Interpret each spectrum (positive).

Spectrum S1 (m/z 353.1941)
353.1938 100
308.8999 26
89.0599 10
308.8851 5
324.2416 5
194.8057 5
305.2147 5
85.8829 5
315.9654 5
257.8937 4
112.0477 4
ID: The ion is C17H30NaO6+. Another ion of the same compound would help confirm this. Observed at 4.2 min.

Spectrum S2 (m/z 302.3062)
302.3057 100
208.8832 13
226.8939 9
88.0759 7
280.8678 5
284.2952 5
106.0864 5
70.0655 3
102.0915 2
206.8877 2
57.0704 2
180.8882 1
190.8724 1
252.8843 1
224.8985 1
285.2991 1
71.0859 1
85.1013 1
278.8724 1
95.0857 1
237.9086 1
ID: The ion is C18H40NO2+. Observed at 4.5 min.

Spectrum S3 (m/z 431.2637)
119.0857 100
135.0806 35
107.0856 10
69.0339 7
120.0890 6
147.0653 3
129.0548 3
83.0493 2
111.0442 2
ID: C22H39O8+; most likely C22H38O8 as [M+H]+. No structure assigned. Confidence 0.72. Observed at 4.6 min.
Assigned peaks: 135.0806 C9H11O+; 119.0857 C9H11+; 107.0856 C8H11+; 69.0339 C4H5O+

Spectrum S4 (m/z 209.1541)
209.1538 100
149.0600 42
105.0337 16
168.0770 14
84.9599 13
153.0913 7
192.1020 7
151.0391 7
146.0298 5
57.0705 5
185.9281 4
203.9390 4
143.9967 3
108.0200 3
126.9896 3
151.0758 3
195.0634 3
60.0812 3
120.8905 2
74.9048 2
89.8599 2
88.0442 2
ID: Best ion formula, uncertain: C13H21O2+. This scan alone may not settle the call. Observed at 4.6 min.

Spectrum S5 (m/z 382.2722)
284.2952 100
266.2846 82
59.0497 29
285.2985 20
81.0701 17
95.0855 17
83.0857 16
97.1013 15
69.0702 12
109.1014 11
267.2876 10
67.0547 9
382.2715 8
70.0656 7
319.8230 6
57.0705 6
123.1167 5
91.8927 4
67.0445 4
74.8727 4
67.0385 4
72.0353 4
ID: Probably SPBP 18:0;O2, C18H40NO5P, as [M+H]+. Confidence 0.89. Observed at 4.7 min.
Assigned peaks: 382.2715 C18H41NO5P+ precursor; 284.2952 C18H38NO+ (loss of H3PO4); 123.1167 C9H15+; 109.1014 C8H13+; 97.1013 C7H13+; 95.0855 C7H11+; 83.0857 C6H11+; 81.0701 C6H9+; 70.0656 C4H8N+; 69.0702 C5H9+; 67.0547 C5H7+; 59.0497 C3H7O+; 57.0705 C4H9+

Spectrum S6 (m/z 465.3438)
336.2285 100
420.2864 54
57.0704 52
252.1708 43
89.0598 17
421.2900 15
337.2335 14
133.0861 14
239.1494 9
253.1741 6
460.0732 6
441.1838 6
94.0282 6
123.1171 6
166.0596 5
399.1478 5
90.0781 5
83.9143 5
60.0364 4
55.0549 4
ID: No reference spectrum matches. No confident formula. Mass differences fit C2H7N to 420.2864. By mass alone: 133.0861 C6H13O3+, 123.1171 C9H15+, 89.0598 C4H9O2+, 57.0704 C4H9+. Commonly read as 89.0598 (polyethylene glycol unit), though other structures fit. Observed at 4.8 min.

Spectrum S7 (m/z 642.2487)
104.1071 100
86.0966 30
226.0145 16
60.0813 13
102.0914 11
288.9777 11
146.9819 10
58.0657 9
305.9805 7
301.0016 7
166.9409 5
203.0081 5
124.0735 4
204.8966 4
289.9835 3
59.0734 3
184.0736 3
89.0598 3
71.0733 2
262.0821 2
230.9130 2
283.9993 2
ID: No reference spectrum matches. No confident formula. By mass alone: 104.1071 C5H14NO+, 102.0914 C5H12NO+, 86.0966 C5H12N+, 60.0813 C3H10N+, 58.0657 C3H8N+. Commonly read as 104.1071 (choline), though other structures fit. Observed at 4.9 min.

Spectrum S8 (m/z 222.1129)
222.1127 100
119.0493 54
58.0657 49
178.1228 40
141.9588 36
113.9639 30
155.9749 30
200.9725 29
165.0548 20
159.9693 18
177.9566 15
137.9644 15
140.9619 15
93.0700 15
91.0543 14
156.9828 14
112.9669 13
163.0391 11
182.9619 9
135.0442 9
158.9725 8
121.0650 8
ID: Best ion formula, uncertain: C12H16NO3+. This scan alone may not settle the call. Observed at 5.0 min.

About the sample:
Sample origin: Mus musculus
MS platform: Q Exactive
Method: C18 positive mode DDA Q Exactive
Material: serum
Study: Maternal Infant Mouse Antibiotics
